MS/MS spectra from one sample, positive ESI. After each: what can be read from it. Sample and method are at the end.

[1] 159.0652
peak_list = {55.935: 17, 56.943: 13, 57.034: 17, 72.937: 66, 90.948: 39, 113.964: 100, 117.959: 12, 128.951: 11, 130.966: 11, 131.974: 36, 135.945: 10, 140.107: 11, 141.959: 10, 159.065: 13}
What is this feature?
Ion formula probably C7H11O4+. The call may need more than this one scan. Some main peaks are unassigned, so the spectrum may be mixed. RT = 60 s

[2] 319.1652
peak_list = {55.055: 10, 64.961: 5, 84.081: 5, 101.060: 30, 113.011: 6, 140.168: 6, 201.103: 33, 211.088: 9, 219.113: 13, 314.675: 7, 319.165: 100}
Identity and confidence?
Candidate ion formulas, none certain: C17H23N2O4+ (score 0.69, explains 69%). If right, neutral C17H22N2O4, [M+H]+. Under C17H23N2O4+: fragments: 219.113 C12H15N2O2+, 201.103 C12H13N2O+, 101.060 C5H9O2+, 84.081 C5H10N+, 55.055 C4H7+. RT = 63 s

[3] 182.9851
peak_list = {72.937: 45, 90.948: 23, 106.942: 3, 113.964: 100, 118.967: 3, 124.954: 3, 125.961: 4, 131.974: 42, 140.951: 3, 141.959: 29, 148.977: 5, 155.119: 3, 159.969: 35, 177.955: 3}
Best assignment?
Likely inorganic or metal-containing ion. (p = 0.80). RT = 63 s

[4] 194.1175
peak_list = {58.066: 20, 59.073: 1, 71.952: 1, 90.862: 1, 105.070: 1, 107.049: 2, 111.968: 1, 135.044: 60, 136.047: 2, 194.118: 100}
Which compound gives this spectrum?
[M]+ of C11H16NO2; a weak lead is (4-carboxyphenyl)methyl-trimethylazanium, C[N+](C)(C)Cc1ccc(C(=O)O)cc1 or something close to it. (p = 0.52). RT = 66 s.
Structure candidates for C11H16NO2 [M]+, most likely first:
- (4-carboxyphenyl)methyl-trimethylazanium, C[N+](C)(C)Cc1ccc(C(=O)O)cc1 (0.48)
- (3-carboxyphenyl)methyl-trimethylazanium, C[N+](C)(C)Cc1cccc(C(=O)O)c1 (0.06)
- other (0.46)
Peak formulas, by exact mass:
- 58.066 C3H8N+
- 135.044 C8H7O2+ (loss of C3H9N)
- 194.118 C11H16NO2+ (precursor)

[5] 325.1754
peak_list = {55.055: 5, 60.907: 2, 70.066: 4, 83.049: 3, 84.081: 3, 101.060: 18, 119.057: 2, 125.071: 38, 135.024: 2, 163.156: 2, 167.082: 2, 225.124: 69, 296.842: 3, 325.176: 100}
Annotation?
Ion formula probably C16H25N2O5+. This scan alone may not settle the call. (p = 0.71). RT = 66 s.
Peak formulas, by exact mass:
- 55.055 C4H7+
- 70.066 C4H8N+
- 83.049 C5H7O+
- 84.081 C5H10N+
- 101.060 C5H9O2+
- 125.071 C6H9N2O+
- 225.124 C11H17N2O3+
- 325.176 C16H25N2O5+ (precursor)

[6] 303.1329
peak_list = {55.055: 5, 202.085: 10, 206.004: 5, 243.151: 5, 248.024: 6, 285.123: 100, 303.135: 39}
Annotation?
Candidate ion formulas, none certain: C16H19N2O4+ (score 0.90, explains 68%). If right, neutral C16H18N2O4, [M+H]+. Under C16H19N2O4+: fragment formulas: 285.123 C16H17N2O3+, 202.085 C12H12NO2+, 55.055 C4H7+. Losses from the precursor: H2O to 285.123. RT = 67 s

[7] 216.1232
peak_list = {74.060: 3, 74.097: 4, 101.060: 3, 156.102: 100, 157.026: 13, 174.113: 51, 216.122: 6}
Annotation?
Likely formula C10H17NO4 ([M+H]+, ion C10H18NO4+). (p = 0.85). RT = 67 s.
Peak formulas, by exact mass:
- 156.102 C8H14NO2+ (loss of C2H4O2)
- 174.113 C8H16NO3+ (loss of C2H2O)
- 216.122 C10H18NO4+ (precursor)

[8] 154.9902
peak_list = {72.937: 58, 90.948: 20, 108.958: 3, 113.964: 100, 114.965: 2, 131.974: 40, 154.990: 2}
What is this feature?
Likely inorganic or metal-containing ion. (p = 0.80). RT = 68 s

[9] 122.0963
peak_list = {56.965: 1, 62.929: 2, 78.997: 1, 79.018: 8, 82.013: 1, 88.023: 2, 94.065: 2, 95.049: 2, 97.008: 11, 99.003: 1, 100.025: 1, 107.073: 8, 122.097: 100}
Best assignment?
Ion formula C8H12N+; adduct and structure open. RT = 69 s

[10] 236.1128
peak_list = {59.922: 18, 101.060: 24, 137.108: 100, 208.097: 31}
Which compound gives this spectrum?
Ion formula probably C9H18NO6+. This scan alone may not settle the call. RT = 72 s

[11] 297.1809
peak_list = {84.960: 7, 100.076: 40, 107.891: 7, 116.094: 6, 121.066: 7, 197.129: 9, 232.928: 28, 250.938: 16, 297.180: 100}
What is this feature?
Ion formula probably C15H25N2O4+. RT = 75 s

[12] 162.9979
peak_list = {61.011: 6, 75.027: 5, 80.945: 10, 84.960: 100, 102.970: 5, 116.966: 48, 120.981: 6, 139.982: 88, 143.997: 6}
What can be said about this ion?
Likely inorganic or metal-containing ion. (p = 0.80). RT = 76 s

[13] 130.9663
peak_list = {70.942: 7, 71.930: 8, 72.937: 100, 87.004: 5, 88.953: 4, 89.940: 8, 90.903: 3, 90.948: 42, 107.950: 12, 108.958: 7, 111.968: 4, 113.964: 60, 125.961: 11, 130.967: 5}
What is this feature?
Likely inorganic or metal-containing ion. (p = 0.80). RT = 77 s

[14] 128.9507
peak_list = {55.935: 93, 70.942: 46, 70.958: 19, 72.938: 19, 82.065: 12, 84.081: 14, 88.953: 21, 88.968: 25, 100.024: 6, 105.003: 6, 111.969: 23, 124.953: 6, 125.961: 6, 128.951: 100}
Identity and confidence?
Likely inorganic or metal-containing ion. (p = 0.80). RT = 78 s

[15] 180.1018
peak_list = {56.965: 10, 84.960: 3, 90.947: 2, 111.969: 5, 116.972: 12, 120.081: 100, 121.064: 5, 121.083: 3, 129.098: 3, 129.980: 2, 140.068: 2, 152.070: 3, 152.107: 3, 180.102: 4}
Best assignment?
[M+H]+ of C10H13NO2; best candidate, uncertain: Methyl l-phenylalaninate, COC(=O)C(N)Cc1ccccc1. (p = 0.60). RT = 79 s.
Structure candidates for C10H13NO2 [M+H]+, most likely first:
- Methyl l-phenylalaninate, COC(=O)C(N)Cc1ccccc1 (0.60)
- other (0.40)
Peak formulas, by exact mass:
- 120.081 C8H10N+ (loss of C2H4O2)
- 121.064 C8H9O+ (loss of C2H5NO)
- 180.102 C10H14NO2+ (precursor)

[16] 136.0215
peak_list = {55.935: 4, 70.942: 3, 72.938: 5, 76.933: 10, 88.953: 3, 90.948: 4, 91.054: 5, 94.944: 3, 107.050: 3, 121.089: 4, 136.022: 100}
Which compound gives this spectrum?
Likely inorganic or metal-containing ion. (p = 0.80). RT = 83 s

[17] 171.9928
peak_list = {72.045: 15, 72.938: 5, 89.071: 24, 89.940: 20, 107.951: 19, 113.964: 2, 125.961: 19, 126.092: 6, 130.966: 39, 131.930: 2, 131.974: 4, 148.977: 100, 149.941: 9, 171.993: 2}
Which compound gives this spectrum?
Likely inorganic or metal-containing ion. (p = 0.80). RT = 86 s

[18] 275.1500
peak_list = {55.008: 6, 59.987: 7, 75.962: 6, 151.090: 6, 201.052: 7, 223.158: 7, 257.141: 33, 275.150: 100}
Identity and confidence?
Candidate ion formulas, none certain: C14H19N4O2+ (score 0.31, explains 40%). Losses from the precursor: H2O to 257.141. RT = 90 s

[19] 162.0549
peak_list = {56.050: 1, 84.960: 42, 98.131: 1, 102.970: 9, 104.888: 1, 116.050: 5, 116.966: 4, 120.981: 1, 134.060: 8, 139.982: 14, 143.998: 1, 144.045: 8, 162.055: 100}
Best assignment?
Ion formula probably C9H8NO2+. RT = 90 s

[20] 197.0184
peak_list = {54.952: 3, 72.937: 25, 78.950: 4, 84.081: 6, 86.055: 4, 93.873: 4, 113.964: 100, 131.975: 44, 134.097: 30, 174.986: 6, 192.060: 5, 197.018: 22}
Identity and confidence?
Likely inorganic or metal-containing ion. (p = 0.80). RT = 92 s

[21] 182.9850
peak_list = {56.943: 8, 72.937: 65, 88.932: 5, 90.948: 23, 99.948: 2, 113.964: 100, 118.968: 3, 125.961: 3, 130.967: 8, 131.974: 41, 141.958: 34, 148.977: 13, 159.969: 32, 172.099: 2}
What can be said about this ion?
Likely inorganic or metal-containing ion. (p = 0.80). RT = 94 s

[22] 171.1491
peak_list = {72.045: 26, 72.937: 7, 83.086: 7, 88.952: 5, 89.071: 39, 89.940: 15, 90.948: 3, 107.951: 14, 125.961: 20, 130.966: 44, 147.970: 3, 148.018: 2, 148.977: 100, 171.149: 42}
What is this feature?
Ion formula probably C9H19N2O+. Some main peaks are unassigned, so the spectrum may be mixed. RT = 95 s

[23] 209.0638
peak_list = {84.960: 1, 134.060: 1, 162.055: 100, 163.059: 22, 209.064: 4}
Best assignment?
Likely formula C10H9NO4 ([M+H]+, ion C10H10NO4+). What was isolated is the M+1 isotope of that ion. (p = 0.85). RT = 95 s

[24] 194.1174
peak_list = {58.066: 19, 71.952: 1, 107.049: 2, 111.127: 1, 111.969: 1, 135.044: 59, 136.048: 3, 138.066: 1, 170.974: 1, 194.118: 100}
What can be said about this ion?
[M]+ of C11H16NO2; a weak lead is (4-carboxyphenyl)methyl-trimethylazanium, C[N+](C)(C)Cc1ccc(C(=O)O)cc1 or something close to it. (p = 0.52). RT = 96 s.
Structure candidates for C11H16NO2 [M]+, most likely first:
- (4-carboxyphenyl)methyl-trimethylazanium, C[N+](C)(C)Cc1ccc(C(=O)O)cc1 (0.48)
- (3-carboxyphenyl)methyl-trimethylazanium, C[N+](C)(C)Cc1cccc(C(=O)O)c1 (0.06)
- other (0.46)
Peak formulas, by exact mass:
- 58.066 C3H8N+
- 135.044 C8H7O2+ (loss of C3H9N)
- 194.118 C11H16NO2+ (precursor)

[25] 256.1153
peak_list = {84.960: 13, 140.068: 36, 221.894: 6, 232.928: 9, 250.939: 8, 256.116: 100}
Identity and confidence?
[M+Na]+ of C10H19NO5; best candidate, uncertain: Methyl pantothenate, COC(=O)CCNC(=O)C(O)C(C)(C)CO. Class: Carboxylic acids and derivatives. This ion alone may not settle the call. (p = 0.51). RT = 97 s.
Peak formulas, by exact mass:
- 140.068 C5H11NNaO2+
- 256.116 C10H19NNaO5+ (precursor)

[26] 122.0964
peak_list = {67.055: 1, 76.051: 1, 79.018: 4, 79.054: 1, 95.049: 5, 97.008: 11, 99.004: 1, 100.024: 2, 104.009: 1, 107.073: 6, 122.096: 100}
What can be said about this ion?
Ion formula C8H12N+; adduct and structure open. RT = 100 s

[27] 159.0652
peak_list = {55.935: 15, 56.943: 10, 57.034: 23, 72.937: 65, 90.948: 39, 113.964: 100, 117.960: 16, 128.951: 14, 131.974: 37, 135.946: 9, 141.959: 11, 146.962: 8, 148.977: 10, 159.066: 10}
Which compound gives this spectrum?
Ion formula probably C7H11O4+. The call may need more than this one scan. Some main peaks are unassigned, so the spectrum may be mixed. RT = 101 s

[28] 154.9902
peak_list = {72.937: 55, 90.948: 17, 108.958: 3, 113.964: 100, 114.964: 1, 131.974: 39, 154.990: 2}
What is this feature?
Likely inorganic or metal-containing ion. (p = 0.80). RT = 102 s

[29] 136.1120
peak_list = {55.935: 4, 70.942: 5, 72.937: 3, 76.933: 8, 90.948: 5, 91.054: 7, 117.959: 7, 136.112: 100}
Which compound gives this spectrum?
Ion formula C9H14N+; adduct and structure open. RT = 104 s

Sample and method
Species: Rattus norvegicus
Mass spectrometer: Q Exactive
Preparation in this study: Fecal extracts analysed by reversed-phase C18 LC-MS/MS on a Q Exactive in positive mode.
Treatment: prebiotic diet
Material: feces
Project: ONR Primary - Rat - fecal
